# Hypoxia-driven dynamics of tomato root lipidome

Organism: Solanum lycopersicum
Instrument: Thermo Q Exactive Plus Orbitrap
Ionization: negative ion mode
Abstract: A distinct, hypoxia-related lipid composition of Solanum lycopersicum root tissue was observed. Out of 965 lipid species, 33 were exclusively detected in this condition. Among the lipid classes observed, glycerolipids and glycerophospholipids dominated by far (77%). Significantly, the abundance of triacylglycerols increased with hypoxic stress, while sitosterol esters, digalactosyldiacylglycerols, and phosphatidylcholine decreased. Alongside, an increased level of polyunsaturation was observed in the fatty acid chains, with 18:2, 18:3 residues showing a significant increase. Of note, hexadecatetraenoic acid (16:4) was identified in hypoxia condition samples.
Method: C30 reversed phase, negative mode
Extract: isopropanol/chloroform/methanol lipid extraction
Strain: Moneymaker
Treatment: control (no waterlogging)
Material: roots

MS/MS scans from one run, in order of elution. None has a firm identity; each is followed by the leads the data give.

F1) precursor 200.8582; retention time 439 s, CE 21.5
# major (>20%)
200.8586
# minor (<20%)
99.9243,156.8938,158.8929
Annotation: Likely inorganic or metal-containing ion.

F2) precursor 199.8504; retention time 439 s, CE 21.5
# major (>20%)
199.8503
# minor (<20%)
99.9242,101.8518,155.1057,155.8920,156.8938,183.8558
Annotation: Likely inorganic or metal-containing ion.

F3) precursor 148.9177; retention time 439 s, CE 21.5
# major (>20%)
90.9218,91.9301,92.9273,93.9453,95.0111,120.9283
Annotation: Likely inorganic or metal-containing ion.

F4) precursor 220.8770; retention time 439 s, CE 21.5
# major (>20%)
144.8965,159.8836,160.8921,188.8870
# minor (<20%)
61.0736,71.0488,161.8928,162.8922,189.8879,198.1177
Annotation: Likely inorganic or metal-containing ion.

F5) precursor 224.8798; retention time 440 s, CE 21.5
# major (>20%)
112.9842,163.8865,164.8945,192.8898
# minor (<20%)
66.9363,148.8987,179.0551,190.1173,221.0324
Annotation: Likely inorganic or metal-containing ion.

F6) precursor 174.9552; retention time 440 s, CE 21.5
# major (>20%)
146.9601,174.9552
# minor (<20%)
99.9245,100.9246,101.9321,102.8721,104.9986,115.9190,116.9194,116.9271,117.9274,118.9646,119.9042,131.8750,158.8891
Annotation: Likely inorganic or metal-containing ion.

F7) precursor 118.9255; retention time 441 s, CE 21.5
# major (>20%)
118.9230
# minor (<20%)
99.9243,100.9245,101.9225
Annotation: Likely inorganic or metal-containing ion.

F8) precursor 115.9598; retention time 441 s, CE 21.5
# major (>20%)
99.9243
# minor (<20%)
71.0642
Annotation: Likely inorganic or metal-containing ion. This scan alone may not settle the call. The spectrum may be mixed.

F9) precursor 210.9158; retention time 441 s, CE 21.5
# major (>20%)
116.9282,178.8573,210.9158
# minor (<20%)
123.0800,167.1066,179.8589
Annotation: Likely inorganic or metal-containing ion.

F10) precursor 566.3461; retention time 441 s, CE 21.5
# major (>20%)
152.9945,479.3142 [C24H48O7P- (loss of C3H5NO2)],566.3434 [precursor]
# minor (<20%)
111.0846,251.7476,314.8610,396.8425
Annotation: Likely formula C27H54NO9P ([M-H]-, ion C27H53NO9P-).

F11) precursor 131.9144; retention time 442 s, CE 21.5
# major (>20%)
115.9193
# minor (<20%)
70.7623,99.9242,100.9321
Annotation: Likely inorganic or metal-containing ion. This scan alone may not settle the call.

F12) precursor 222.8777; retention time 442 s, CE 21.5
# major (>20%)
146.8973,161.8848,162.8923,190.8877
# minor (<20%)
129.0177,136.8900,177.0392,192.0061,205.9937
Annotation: Likely inorganic or metal-containing ion.

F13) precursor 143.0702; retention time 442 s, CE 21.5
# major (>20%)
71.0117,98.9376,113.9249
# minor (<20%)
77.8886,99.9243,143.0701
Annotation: Likely inorganic or metal-containing ion. This scan alone may not settle the call. The spectrum may be mixed.

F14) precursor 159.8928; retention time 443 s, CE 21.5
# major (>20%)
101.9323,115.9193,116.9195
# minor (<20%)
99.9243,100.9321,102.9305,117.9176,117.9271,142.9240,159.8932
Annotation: Likely inorganic or metal-containing ion. The spectrum may be mixed.

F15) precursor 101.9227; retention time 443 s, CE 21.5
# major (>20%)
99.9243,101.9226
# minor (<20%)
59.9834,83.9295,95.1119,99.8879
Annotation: Likely inorganic or metal-containing ion. This scan alone may not settle the call. The spectrum may be mixed.

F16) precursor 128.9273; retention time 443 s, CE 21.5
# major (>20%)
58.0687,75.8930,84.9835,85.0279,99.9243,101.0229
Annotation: Likely inorganic or metal-containing ion. This scan alone may not settle the call. The spectrum may be mixed.
